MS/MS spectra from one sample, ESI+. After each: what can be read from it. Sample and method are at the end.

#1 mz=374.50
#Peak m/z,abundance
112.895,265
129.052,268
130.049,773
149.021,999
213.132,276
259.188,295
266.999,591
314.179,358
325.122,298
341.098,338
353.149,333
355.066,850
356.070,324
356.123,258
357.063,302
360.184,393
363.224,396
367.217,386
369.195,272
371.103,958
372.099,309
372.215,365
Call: Reads as siloxane background ion. A better scan would help confirm this. Estimated probability 0.93. Elutes at 11.0 min.

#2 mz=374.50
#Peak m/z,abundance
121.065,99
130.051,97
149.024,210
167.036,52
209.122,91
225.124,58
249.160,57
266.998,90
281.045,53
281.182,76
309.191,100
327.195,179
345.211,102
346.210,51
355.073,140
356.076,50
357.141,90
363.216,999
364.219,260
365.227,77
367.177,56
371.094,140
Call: Reads as siloxane background ion. A better scan would help confirm this. Estimated probability 0.93. Elutes at 11.0 min.

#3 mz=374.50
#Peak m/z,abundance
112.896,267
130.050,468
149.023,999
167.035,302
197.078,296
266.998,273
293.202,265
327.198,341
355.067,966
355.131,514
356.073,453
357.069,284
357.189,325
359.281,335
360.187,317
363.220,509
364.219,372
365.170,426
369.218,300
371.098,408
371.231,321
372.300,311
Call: Reads as siloxane background ion. A better scan would help confirm this. Estimated probability 0.93. Elutes at 11.0 min.

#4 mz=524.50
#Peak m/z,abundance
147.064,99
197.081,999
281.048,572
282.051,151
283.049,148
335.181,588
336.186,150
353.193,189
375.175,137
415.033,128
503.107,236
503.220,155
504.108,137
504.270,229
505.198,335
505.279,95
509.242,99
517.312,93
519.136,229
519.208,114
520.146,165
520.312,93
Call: Reads as siloxane background ion. A better scan would help confirm this. Estimated probability 0.93. Elutes at 11.0 min.

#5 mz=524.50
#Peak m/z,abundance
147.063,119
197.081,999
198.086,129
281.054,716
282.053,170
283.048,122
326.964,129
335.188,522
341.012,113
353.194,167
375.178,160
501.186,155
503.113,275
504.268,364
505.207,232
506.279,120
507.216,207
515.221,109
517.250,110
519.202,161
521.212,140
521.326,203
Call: Reads as siloxane background ion. A better scan would help confirm this. Estimated probability 0.93. Elutes at 11.0 min.

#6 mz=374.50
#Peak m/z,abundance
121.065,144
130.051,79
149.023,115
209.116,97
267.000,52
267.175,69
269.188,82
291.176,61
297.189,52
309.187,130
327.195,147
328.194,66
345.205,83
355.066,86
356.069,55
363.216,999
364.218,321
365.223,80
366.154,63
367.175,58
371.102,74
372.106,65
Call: Reads as siloxane background ion. A better scan would help confirm this. Estimated probability 0.93. Elutes at 11.0 min.

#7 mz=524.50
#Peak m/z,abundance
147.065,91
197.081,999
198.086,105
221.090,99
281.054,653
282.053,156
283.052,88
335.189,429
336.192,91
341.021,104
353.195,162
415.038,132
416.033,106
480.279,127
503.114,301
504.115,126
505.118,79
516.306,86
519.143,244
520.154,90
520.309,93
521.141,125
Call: Reads as siloxane background ion. A better scan would help confirm this. Estimated probability 0.93. Elutes at 11.0 min.

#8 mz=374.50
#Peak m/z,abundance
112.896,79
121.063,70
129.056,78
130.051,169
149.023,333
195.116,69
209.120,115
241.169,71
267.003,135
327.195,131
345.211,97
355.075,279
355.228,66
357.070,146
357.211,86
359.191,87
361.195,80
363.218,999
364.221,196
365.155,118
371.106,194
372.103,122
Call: Reads as siloxane background ion. A better scan would help confirm this. Estimated probability 0.93. Elutes at 11.0 min.

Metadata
Organism or sample type: Homo sapiens
MS platform: TripleTOF 5600+
Run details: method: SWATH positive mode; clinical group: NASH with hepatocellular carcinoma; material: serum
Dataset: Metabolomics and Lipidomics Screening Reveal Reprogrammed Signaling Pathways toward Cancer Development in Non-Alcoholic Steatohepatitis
Keywords: NASH, HCC, Cancer, Metabolomics
Accession: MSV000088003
